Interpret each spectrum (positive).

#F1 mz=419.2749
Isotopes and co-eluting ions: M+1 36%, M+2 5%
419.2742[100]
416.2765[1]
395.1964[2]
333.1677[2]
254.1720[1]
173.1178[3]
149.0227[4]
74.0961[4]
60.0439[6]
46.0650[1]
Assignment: By mass alone: 74.0961 C4H12N+, 60.0439 C2H6NO+, 46.0650 C2H8N+. No formula scored well. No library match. tR 19.6 min. CE 20.

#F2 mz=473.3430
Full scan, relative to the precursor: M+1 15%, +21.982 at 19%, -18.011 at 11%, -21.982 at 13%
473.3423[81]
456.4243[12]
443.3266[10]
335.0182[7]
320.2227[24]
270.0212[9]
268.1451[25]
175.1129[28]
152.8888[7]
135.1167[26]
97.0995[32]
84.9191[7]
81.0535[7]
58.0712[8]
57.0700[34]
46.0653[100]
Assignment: By mass alone: 135.1167 C10H15+, 57.0700 C4H9+, 46.0653 C2H8N+. No formula scored well. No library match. tR 19.5 min. CE 20.

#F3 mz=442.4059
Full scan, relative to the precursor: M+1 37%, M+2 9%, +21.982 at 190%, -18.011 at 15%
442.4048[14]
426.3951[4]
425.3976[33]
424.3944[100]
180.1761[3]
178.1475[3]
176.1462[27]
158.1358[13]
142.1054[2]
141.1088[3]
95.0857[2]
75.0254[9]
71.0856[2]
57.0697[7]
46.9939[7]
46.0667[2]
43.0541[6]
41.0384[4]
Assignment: Mass differences fit H2O to 424.3944. By mass alone: 57.0697 C4H9+, 43.0541 C3H7+. No formula scored well. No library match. tR 19.6 min. CE 20.

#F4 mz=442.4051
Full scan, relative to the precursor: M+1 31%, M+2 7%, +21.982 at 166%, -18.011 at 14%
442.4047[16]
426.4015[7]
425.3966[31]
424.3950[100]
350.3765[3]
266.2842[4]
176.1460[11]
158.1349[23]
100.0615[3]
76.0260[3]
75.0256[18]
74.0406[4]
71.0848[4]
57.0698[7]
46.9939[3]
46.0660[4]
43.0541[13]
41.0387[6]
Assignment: Mass differences fit H2O to 424.3950. By mass alone: 57.0698 C4H9+, 43.0541 C3H7+, 41.0387 C3H5+. No formula scored well. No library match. tR 19.6 min. CE 20.

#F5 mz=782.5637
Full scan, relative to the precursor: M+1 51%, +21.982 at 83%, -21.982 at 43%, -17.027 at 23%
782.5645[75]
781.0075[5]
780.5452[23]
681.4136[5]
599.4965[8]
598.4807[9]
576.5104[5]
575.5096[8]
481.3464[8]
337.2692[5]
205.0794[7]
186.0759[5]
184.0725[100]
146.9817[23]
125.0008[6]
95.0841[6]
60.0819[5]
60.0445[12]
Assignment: Ion formula C42H82NNaO8P+; adduct and structure open. Class: Glycerophospholipids. This scan alone may not settle the call. Confidence 0.98. tR 19.5 min. CE 20.
Annotated peaks: m/z 782.5645 C42H82NNaO8P+ precursor; m/z 599.4965 C37H68NaO4+; m/z 598.4807 C31H69NO7P+; m/z 337.2692 C19H38NaO3+; m/z 146.9817 C2H5NaO4P+; m/z 60.0445 C2H6NO+

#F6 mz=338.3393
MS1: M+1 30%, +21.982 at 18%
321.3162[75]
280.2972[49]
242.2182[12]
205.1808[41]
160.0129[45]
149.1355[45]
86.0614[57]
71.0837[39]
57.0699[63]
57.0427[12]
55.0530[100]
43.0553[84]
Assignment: Ion formula C22H44NO+; adduct and structure open. This scan alone may not settle the call. tR 19.5 min. CE 20.

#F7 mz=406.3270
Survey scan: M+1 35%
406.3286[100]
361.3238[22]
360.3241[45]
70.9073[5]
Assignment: Ion formula probably C23H45NNaO3+. Another ion of the same compound would help confirm this. tR 19.5 min. CE 20.

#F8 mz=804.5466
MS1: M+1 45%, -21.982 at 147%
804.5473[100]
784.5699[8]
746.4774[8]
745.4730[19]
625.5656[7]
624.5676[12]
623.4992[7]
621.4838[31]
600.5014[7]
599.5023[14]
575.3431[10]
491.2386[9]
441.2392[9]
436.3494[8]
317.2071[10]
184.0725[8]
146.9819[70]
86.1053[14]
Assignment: C44H80NNaO8P+; most likely C44H80NO8P as [M+Na]+. No structure assigned. Class: Glycerophospholipids. Confidence 0.74. tR 19.5 min. CE 20.
Annotated peaks: m/z 804.5473 C44H80NNaO8P+ precursor; m/z 745.4730 C41H71NaO8P+; m/z 625.5656 C39H78O3P+; m/z 599.5023 C39H67O4+; m/z 575.3431 C31H53NaO6P+; m/z 491.2386 C24H39NNaO6P+•; m/z 317.2071 C18H30NaO3+; m/z 146.9819 C2H5NaO4P+

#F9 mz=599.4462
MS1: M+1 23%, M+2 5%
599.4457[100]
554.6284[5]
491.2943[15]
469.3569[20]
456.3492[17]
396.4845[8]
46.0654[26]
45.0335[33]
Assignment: By mass alone: 46.0654 C2H8N+, 45.0335 C2H5O+. No formula scored well. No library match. tR 19.6 min. CE 20.

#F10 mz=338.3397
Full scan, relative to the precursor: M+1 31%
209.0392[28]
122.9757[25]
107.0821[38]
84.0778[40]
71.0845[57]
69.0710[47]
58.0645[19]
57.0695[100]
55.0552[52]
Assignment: Ion formula probably C22H44NO+. tR 19.5 min. CE 20.

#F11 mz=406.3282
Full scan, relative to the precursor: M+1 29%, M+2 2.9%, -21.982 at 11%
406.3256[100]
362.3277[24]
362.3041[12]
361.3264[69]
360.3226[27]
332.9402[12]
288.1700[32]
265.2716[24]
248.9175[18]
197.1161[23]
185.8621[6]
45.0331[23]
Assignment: Mass differences fit CH2O2 to 360.3226. By mass alone: 45.0331 C2H5O+. No formula scored well. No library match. tR 19.5 min. CE 20.

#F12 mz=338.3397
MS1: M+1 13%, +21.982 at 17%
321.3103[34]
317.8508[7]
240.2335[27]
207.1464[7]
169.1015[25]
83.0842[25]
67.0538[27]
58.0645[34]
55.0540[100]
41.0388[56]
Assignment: Ion formula probably C22H44NO+. Confidence 0.84. tR 19.5 min. CE 20.
Annotated peaks: m/z 67.0538 C5H7+; m/z 58.0645 C3H8N+; m/z 55.0540 C4H7+; m/z 41.0388 C3H5+

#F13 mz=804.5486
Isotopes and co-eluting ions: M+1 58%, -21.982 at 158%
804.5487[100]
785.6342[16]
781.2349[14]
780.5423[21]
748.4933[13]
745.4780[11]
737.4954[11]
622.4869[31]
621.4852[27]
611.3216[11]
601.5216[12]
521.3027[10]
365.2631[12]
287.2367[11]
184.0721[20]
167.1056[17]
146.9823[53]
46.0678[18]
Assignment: Ion formula probably C46H79NO8P+. tR 19.5 min. CE 20.

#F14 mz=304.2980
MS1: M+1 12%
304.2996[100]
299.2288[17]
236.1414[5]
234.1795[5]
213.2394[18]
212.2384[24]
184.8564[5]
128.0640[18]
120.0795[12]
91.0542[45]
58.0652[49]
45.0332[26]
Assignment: Ion formula C21H38N+; adduct and structure open. tR 19.6 min. CE 20.

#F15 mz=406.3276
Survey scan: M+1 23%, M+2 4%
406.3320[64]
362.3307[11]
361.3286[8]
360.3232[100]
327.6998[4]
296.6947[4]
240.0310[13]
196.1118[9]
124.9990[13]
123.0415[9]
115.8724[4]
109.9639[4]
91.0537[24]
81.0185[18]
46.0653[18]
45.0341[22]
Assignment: Mass differences fit CH2O2 to 360.3232. By mass alone: 91.0537 C7H7+, 46.0653 C2H8N+. Candidate ion formulas, none certain: C23H45NNaO3+, score 0.14. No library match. tR 19.5 min. CE 20.

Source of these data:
Species: Homo sapiens
MS platform: Bruker TIMS tof MS
Sample metadata: extract: FASP residue (concentrate); material: urine; chromatography: Reversed phase; Bruker Intensity Solo 1.8 C18-2 (2.1 × 100 mm 1.8 μm 90 Å)
Data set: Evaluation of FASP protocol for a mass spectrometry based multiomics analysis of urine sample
